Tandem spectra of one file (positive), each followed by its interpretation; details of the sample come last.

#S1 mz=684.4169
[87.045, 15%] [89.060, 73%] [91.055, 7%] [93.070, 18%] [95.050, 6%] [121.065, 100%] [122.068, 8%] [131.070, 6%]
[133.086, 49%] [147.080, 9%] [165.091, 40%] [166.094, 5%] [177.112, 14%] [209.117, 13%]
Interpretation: [M+NH4]+ of C32H58O14; best candidate, uncertain: OCCOCCOCCOCCOCCOCCOCCOCCOCCOCCOCCOCCOCCOc1ccccc1. Class: Phenol ethers. Confidence 0.61. Retention time: 3.7 min.
Assigned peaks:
  209.117 C12H17O3+
  177.112 C8H17O4+
  165.091 C10H13O2+
  147.080 C10H11O+
  133.086 C6H13O3+
  131.070 C6H11O3+
  121.065 C8H9O+
  95.050 C6H7O+
  93.070 C7H9+
  91.055 C7H7+
  89.060 C4H9O2+
  87.045 C4H7O2+
Ranked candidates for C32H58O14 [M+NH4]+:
  OCCOCCOCCOCCOCCOCCOCCOCCOCCOCCOCCOCCOCCOc1ccccc1 0.61
  other 0.39

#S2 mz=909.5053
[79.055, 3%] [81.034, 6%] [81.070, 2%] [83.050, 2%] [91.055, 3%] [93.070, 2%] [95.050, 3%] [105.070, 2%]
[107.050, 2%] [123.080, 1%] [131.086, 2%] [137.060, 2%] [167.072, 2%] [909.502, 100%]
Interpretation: [M+Na]+ of C42H78O19; best candidate, uncertain: OCCOCCOCCOCCOCCOCCOCCOCCOCCOCCOCCOCCOCCOCCOCCOCCOCCOCCOc1ccccc1. Another ion of the same compound would help confirm this. Confidence 0.55. Retention time: 3.8 min.
Assigned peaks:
  909.502 C42H78NaO19+ (precursor)
  137.060 C8H9O2+
  131.086 C10H11+
  107.050 C7H7O+
  105.070 C8H9+
  95.050 C6H7O+
  93.070 C7H9+
  91.055 C7H7+
  83.050 C5H7O+
  81.070 C6H9+
  81.034 C5H5O+
  79.055 C6H7+

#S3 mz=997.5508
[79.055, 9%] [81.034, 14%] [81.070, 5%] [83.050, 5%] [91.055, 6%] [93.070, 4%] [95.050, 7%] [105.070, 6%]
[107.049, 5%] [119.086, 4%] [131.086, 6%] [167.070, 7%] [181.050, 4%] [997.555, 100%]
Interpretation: Fragments with one fitting formula: 131.086 C10H11+, 119.086 C9H11+, 107.049 C7H7O+, 105.070 C8H9+, 95.050 C6H7O+, 93.070 C7H9+, 91.055 C7H7+, 83.050 C5H7O+, 81.070 C6H9+, 81.034 C5H5O+, 79.055 C6H7+. Retention time: 3.9 min.

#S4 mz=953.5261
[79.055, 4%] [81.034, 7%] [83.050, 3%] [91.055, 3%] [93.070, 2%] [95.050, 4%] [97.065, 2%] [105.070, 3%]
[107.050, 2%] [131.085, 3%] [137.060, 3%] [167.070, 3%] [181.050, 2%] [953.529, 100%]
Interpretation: Fragments with one fitting formula: 131.085 C10H11+, 107.050 C7H7O+, 105.070 C8H9+, 97.065 C6H9O+, 95.050 C6H7O+, 93.070 C7H9+, 91.055 C7H7+, 83.050 C5H7O+, 81.034 C5H5O+, 79.055 C6H7+. Retention time: 3.9 min.

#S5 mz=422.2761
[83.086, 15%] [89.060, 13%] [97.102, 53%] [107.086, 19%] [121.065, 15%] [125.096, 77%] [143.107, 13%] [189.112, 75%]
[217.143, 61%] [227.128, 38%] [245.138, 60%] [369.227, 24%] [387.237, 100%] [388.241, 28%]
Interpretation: Tentative composition C20H40NO8+. Retention time: 3.9 min.
Assigned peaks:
  387.237 C20H35O7+ (H2O + NH3 lost)
  369.227 C20H33O6+ (2 H2O + NH3 lost)
  245.138 C12H21O5+ (C8H19NO3 lost)
  227.128 C12H19O4+ (C8H21NO4 lost)
  217.143 C11H21O4+
  189.112 C9H17O4+
  143.107 C8H15O2+
  121.065 C8H9O+
  107.086 C8H11+
  97.102 C7H13+
  89.060 C4H9O2+
  83.086 C6H11+

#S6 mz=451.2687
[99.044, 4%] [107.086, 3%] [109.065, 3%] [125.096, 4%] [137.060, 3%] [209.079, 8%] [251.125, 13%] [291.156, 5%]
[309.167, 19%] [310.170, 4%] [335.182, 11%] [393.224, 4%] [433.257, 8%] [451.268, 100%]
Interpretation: Fragments with one fitting formula: 109.065 C7H9O+, 107.086 C8H11+, 99.044 C5H7O2+. Retention time: 3.7 min.

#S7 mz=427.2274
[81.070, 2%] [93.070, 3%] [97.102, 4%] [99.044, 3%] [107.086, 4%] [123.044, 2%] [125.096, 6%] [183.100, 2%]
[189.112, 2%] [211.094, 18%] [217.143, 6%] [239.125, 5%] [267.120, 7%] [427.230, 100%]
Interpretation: Fragments with one fitting formula: 123.044 C7H7O2+, 107.086 C8H11+, 99.044 C5H7O2+, 97.102 C7H13+, 93.070 C7H9+, 81.070 C6H9+. Retention time: 3.8 min.

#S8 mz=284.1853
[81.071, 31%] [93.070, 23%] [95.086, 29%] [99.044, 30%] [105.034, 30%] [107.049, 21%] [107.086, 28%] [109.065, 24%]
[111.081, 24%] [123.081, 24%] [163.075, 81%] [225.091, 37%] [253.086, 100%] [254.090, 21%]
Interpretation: Likely formula C15H22O4 ([M+NH4]+, ion C15H26NO4+). Confidence 0.90. Retention time: 3.7 min.
Assigned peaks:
  111.081 C7H11O+ (C8H15NO3 lost)
  109.065 C7H9O+ (C8H17NO3 lost)
  107.086 C8H11+ (C7H15NO4 lost)
  107.049 C7H7O+ (C8H19NO3 lost)
  105.034 C7H5O+ (C8H21NO3 lost)
  99.044 C5H7O2+ (C10H19NO2 lost)
  95.086 C7H11+ (C8H15NO4 lost)
  93.070 C7H9+ (C8H17NO4 lost)
  81.071 C6H9+

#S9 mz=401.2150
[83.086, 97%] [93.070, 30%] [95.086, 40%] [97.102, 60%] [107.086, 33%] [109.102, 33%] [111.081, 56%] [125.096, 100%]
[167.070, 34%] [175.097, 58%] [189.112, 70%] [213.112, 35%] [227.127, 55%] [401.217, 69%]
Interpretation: Likely formula C20H32O8 ([M+H]+, ion C20H33O8+). A better scan would help confirm this. Confidence 0.78. Retention time: 3.9 min.
Assigned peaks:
  401.217 C20H33O8+ (precursor)
  227.127 C12H19O4+ (C8H14O4 lost)
  213.112 C11H17O4+ (C9H16O4 lost)
  189.112 C9H17O4+
  175.097 C8H15O4+
  167.070 C9H11O3+
  111.081 C7H11O+
  109.102 C8H13+
  107.086 C8H11+
  97.102 C7H13+
  95.086 C7H11+
  93.070 C7H9+
  83.086 C6H11+
Ranked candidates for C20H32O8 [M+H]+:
  (AA-BD)2 cylic, O=C1CCCCC(=O)OCCCCOC(=O)CCCCC(=O)OCCCCO1 0.36
  other 0.64

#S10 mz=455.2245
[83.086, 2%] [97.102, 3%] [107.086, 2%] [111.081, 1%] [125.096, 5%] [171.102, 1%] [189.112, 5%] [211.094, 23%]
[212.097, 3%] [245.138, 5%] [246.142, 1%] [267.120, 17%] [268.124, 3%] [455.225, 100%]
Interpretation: Tentative composition C21H36NaO9+. Retention time: 4.0 min.
Assigned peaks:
  455.225 C21H36NaO9+ (precursor)
  267.120 C12H20NaO5+ (C9H16O4 lost)
  245.138 C12H21O5+
  211.094 C9H16NaO4+
  189.112 C9H17O4+
  171.102 C9H15O3+
  111.081 C7H11O+
  107.086 C8H11+
  97.102 C7H13+
  83.086 C6H11+

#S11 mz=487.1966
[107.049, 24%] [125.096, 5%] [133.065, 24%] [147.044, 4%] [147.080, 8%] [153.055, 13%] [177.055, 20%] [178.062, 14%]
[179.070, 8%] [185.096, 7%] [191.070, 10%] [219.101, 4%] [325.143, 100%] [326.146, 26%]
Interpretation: Tentative composition C26H31O9+. A better scan would help confirm this. Confidence 0.73. Retention time: 3.7 min.
Assigned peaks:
  325.143 C20H21O4+ (C6H10O5 lost)
  219.101 C13H15O3+
  191.070 C11H11O3+
  185.096 C13H13O+
  179.070 C10H11O3+
  178.062 C10H10O3+•
  177.055 C10H9O3+
  153.055 C8H9O3+
  147.080 C10H11O+
  147.044 C9H7O2+
  133.065 C9H9O+
  107.049 C7H7O+

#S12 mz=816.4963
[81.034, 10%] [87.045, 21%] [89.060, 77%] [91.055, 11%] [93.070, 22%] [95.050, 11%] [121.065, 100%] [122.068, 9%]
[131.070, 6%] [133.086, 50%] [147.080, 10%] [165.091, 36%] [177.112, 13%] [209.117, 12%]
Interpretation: Likely formula C38H70O17 ([M+NH4]+, ion C38H74NO17+). Confidence 0.75. Retention time: 3.8 min.
Assigned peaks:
  209.117 C12H17O3+
  177.112 C8H17O4+
  165.091 C10H13O2+
  147.080 C10H11O+
  133.086 C6H13O3+
  131.070 C6H11O3+
  121.065 C8H9O+
  95.050 C6H7O+
  93.070 C7H9+
  91.055 C7H7+
  89.060 C4H9O2+
  87.045 C4H7O2+
  81.034 C5H5O+
Ranked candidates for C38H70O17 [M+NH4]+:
  OCCOCCOCCOCCOCCOCCOCCOCCOCCOCCOCCOCCOCCOCCOCCOCCOc1ccccc1 (in silico) 0.21
  other 0.79

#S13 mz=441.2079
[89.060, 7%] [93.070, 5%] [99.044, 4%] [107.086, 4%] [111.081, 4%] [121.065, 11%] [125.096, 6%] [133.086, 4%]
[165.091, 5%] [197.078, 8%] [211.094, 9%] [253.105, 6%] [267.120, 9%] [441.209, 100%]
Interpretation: Tentative composition C20H34NaO9+. Retention time: 3.8 min.
Assigned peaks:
  441.209 C20H34NaO9+ (precursor)
  267.120 C12H20NaO5+ (C8H14O4 lost)
  253.105 C11H18NaO5+ (C9H16O4 lost)
  211.094 C9H16NaO4+
  197.078 C8H14NaO4+
  165.091 C10H13O2+
  133.086 C6H13O3+
  121.065 C8H9O+
  111.081 C7H11O+
  107.086 C8H11+
  99.044 C5H7O2+
  93.070 C7H9+
  89.060 C4H9O2+

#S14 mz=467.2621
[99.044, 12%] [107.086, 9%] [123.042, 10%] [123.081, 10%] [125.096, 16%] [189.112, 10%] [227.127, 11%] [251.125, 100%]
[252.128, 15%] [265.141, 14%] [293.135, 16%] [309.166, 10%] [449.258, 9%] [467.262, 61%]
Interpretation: Fragments with one fitting formula: 107.086 C8H11+, 99.044 C5H7O2+. Candidate ion formulas, none certain: C23H40NaO8+ (score 0.13, explains 86%). Retention time: 3.7 min.

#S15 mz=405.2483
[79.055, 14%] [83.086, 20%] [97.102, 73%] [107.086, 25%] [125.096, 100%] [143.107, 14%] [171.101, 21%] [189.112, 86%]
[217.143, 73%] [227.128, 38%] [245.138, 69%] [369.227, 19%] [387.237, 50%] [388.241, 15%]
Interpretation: Tentative composition C20H37O8+. Retention time: 3.8 min.
Assigned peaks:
  387.237 C20H35O7+ (H2O lost)
  369.227 C20H33O6+ (2 H2O lost)
  245.138 C12H21O5+ (C8H16O3 lost)
  227.128 C12H19O4+ (C8H18O4 lost)
  217.143 C11H21O4+ (C9H16O4 lost)
  189.112 C9H17O4+
  171.101 C9H15O3+
  143.107 C8H15O2+
  107.086 C8H11+
  97.102 C7H13+
  83.086 C6H11+
  79.055 C6H7+

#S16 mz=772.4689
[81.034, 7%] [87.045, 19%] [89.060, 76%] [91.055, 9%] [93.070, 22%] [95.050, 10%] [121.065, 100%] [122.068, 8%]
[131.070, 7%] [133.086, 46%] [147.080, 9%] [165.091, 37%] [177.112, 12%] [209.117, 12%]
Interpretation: Likely OCCOCCOCCOCCOCCOCCOCCOCCOCCOCCOCCOCCOCCOCCOCCOc1ccccc1 (C36H66O16, [M+NH4]+). Confidence 0.72. Retention time: 3.8 min.
Assigned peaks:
  209.117 C12H17O3+ from *CCOCCOCCOc1ccccc1
  177.112 C8H17O4+ from *CCOCCOCCOCCO
  165.091 C10H13O2+ from *CCOCCOc1ccccc1
  147.080 C10H11O+
  133.086 C6H13O3+ from *CCOCCOCCO
  131.070 C6H11O3+
  121.065 C8H9O+ from *CCOc1ccccc1
  95.050 C6H7O+ from *Oc1ccccc1
  93.070 C7H9+
  91.055 C7H7+
  89.060 C4H9O2+ from *CCOCCO
  87.045 C4H7O2+
  81.034 C5H5O+
Ranked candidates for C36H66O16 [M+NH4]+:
  OCCOCCOCCOCCOCCOCCOCCOCCOCCOCCOCCOCCOCCOCCOCCOc1ccccc1 0.72
  other 0.28

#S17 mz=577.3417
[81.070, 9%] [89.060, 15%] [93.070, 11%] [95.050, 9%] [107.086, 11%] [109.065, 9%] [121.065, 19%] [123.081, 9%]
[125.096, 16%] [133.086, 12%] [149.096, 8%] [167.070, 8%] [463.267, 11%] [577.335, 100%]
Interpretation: Fragments with one fitting formula: 149.096 C10H13O+, 133.086 C6H13O3+, 121.065 C8H9O+, 109.065 C7H9O+, 107.086 C8H11+, 95.050 C6H7O+, 93.070 C7H9+, 89.060 C4H9O2+, 81.070 C6H9+. Candidate ion formulas, none certain: C25H53O14+ (score 0.12, explains 95%). Retention time: 3.9 min.

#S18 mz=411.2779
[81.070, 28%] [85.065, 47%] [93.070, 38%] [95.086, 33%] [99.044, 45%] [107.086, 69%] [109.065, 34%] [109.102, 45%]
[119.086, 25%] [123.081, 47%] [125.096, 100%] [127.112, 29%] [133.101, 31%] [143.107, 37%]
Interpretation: Fragments with one fitting formula: 143.107 C8H15O2+, 133.101 C10H13+, 127.112 C8H15O+, 119.086 C9H11+, 109.102 C8H13+, 109.065 C7H9O+, 107.086 C8H11+, 99.044 C5H7O2+, 95.086 C7H11+, 93.070 C7H9+, 85.065 C5H9O+, 81.070 C6H9+. Retention time: 3.7 min.

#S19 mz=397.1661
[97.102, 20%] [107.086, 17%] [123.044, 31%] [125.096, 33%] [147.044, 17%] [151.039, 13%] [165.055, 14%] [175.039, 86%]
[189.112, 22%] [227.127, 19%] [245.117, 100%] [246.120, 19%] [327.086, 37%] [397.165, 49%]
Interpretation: Tentative composition C23H25O6+. Confidence 0.56. Retention time: 4.0 min.
Assigned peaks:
  397.165 C23H25O6+ (precursor)
  327.086 C18H15O6+ (C5H10 lost)
  245.117 C15H17O3+ (C8H8O3 lost)
  227.127 C12H19O4+ (C11H6O2 lost)
  189.112 C9H17O4+
  175.039 C10H7O3+
  165.055 C9H9O3+
  151.039 C8H7O3+
  147.044 C9H7O2+
  123.044 C7H7O2+
  107.086 C8H11+
  97.102 C7H13+

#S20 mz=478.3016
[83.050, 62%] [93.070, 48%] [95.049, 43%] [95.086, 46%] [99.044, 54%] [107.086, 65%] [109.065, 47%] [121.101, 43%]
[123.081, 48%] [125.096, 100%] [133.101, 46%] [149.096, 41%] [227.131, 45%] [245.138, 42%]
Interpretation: Candidate ion formulas, none certain: C23H44NO9+ (score 0.71, explains 100%). Assuming C23H44NO9+: fragments: 245.138 C12H21O5+, 149.096 C10H13O+, 133.101 C10H13+, 121.101 C9H13+, 109.065 C7H9O+, 107.086 C8H11+, 99.044 C5H7O2+, 95.086 C7H11+, 95.049 C6H7O+, 93.070 C7H9+, 83.050 C5H7O+. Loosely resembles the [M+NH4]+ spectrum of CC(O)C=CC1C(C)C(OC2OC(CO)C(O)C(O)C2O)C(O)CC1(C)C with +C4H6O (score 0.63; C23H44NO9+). Retention time: 4.0 min.

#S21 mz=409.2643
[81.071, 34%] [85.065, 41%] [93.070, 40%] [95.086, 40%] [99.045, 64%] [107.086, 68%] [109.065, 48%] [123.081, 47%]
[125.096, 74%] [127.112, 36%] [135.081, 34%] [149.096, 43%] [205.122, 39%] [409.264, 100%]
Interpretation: Fragments with one fitting formula: 149.096 C10H13O+, 127.112 C8H15O+, 109.065 C7H9O+, 107.086 C8H11+, 99.045 C5H7O2+, 95.086 C7H11+, 93.070 C7H9+, 85.065 C5H9O+, 81.071 C6H9+. Retention time: 3.9 min.

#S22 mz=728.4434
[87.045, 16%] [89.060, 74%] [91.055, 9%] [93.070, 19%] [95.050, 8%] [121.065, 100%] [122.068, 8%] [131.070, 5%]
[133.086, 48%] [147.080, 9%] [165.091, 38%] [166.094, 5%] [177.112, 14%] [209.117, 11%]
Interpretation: [M+NH4]+ of C34H62O15; best candidate, uncertain: OCCOCCOCCOCCOCCOCCOCCOCCOCCOCCOCCOCCOCCOCCOc1ccccc1. Class: Phenol ethers. Confidence 0.64. Retention time: 3.7 min.
Assigned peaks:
  209.117 C12H17O3+
  177.112 C8H17O4+
  165.091 C10H13O2+
  147.080 C10H11O+
  133.086 C6H13O3+
  131.070 C6H11O3+
  121.065 C8H9O+
  95.050 C6H7O+
  93.070 C7H9+
  91.055 C7H7+
  89.060 C4H9O2+
  87.045 C4H7O2+
Ranked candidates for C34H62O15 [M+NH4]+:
  OCCOCCOCCOCCOCCOCCOCCOCCOCCOCCOCCOCCOCCOCCOc1ccccc1 0.64
  other 0.36

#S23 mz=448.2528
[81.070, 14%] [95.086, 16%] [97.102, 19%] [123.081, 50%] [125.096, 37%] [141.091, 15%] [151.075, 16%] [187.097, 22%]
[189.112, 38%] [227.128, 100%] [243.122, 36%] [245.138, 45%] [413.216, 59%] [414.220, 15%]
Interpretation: Tentative composition C21H38NO9+. Retention time: 3.8 min.
Assigned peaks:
  413.216 C21H33O8+ (H2O + NH3 lost)
  245.138 C12H21O5+
  243.122 C12H19O5+
  227.128 C12H19O4+
  189.112 C9H17O4+
  187.097 C9H15O4+
  151.075 C9H11O2+
  141.091 C8H13O2+
  97.102 C7H13+
  95.086 C7H11+
  81.070 C6H9+

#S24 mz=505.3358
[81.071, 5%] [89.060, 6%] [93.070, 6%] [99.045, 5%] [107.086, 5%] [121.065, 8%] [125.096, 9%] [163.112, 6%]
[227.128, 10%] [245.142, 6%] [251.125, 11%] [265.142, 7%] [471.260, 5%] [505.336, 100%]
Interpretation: Likely formula C24H50O9 ([M+Na]+, ion C24H50NaO9+). Another ion of the same compound would help confirm this. Confidence 0.73. Retention time: 3.9 min.
Assigned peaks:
  505.336 C24H50NaO9+ (precursor)
  227.128 C12H19O4+
  163.112 C11H15O+
  121.065 C8H9O+
  107.086 C8H11+
  99.045 C5H7O2+
  93.070 C7H9+
  89.060 C4H9O2+
  81.071 C6H9+

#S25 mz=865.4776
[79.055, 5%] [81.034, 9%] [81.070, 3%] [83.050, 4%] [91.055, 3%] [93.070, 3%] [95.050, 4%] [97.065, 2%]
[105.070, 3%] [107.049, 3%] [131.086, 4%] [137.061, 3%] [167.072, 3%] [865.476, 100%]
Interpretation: Tentative composition C42H73O18+. Another ion of the same compound would help confirm this. Confidence 0.56. Retention time: 3.8 min.
Assigned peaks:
  865.476 C42H73O18+ (precursor)
  131.086 C10H11+
  107.049 C7H7O+
  105.070 C8H9+
  97.065 C6H9O+
  95.050 C6H7O+
  93.070 C7H9+
  91.055 C7H7+
  83.050 C5H7O+
  81.070 C6H9+
  81.034 C5H5O+
  79.055 C6H7+

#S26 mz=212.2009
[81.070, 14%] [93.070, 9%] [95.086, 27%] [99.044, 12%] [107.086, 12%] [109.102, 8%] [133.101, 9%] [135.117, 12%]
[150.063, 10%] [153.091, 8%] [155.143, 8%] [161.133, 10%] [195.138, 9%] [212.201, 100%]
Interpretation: The ion is C13H26NO+. Retention time: 3.7 min.

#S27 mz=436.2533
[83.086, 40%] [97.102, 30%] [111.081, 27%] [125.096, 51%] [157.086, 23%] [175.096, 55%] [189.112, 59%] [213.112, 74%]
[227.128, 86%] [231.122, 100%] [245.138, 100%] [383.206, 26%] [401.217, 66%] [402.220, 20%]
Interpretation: Tentative composition C20H38NO9+. Retention time: 3.8 min.
Assigned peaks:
  401.217 C20H33O8+ (H2O + NH3 lost)
  383.206 C20H31O7+ (2 H2O + NH3 lost)
  245.138 C12H21O5+ (C8H17NO4 lost)
  231.122 C11H19O5+
  227.128 C12H19O4+
  213.112 C11H17O4+
  189.112 C9H17O4+
  175.096 C8H15O4+
  157.086 C8H13O3+
  111.081 C7H11O+
  97.102 C7H13+
  83.086 C6H11+

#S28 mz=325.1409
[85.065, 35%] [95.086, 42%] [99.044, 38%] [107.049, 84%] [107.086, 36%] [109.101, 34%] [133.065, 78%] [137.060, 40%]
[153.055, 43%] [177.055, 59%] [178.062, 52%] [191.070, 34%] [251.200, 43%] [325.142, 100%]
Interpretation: Fragments with one fitting formula: 153.055 C8H9O3+, 109.101 C8H13+, 107.086 C8H11+, 107.049 C7H7O+, 99.044 C5H7O2+, 95.086 C7H11+, 85.065 C5H9O+. Retention time: 3.7 min.

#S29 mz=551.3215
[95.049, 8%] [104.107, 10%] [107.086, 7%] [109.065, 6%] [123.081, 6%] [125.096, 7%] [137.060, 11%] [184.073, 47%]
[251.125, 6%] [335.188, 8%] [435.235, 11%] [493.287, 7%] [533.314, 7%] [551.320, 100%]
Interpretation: Fragments with one fitting formula: 109.065 C7H9O+, 107.086 C8H11+, 104.107 C5H14NO+, 95.049 C6H7O+. Retention time: 3.7 min.

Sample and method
Listed for the study as a whole: Homo sapiens, environmental samples
Mass spectrometer: Orbitrap (Q-Exactive)
Study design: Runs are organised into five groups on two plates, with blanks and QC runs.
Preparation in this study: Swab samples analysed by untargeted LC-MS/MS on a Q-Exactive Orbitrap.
This injection: material: swab
